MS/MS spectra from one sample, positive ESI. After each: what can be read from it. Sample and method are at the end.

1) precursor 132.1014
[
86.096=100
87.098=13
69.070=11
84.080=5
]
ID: [M+H]+ of C6H13NO2; a weak lead is Leucine, CC(C)CC(N)C(=O)O or something close to it. Class: Carboxylic acids and derivatives. Confidence 0.56. Retention 33 s.
Chance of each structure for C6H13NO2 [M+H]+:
  Leucine, CC(C)CC(N)C(=O)O (56%)
  Isoleucine, CCC(C)C(N)C(=O)O (8%)
  other (36%)
Annotated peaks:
  69.070 C5H9+ (CH5NO2 lost)
  84.080 C5H10N+ (CH4O2 lost)
  86.096 C5H12N+ (CH2O2 lost)

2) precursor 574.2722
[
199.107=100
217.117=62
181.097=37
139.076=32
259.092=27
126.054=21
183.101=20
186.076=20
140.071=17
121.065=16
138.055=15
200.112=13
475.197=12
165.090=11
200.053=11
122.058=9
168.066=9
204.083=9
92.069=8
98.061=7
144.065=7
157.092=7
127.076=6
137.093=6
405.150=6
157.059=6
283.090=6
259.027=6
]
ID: By mass alone: 144.065 C6H10NO3+, 127.076 C7H11O2+, 92.069 C3H10NO2+. Retention 174 s.

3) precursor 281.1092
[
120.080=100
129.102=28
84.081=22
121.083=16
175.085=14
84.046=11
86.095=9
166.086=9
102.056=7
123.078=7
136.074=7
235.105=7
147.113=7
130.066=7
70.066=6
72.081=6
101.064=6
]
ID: By mass alone: 120.080 C8H10N+, 86.095 C5H12N+, 84.081 C5H10N+, 72.081 C4H10N+, 70.066 C4H8N+. Commonly read as 120.080 (phenylalanine immonium), 84.081 (lysine or pipecolate immonium), though other structures fit. Retention 190 s.

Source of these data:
Organism or sample type: Rattus norvegicus
Acquired on: impact
Material: cecal content
Method: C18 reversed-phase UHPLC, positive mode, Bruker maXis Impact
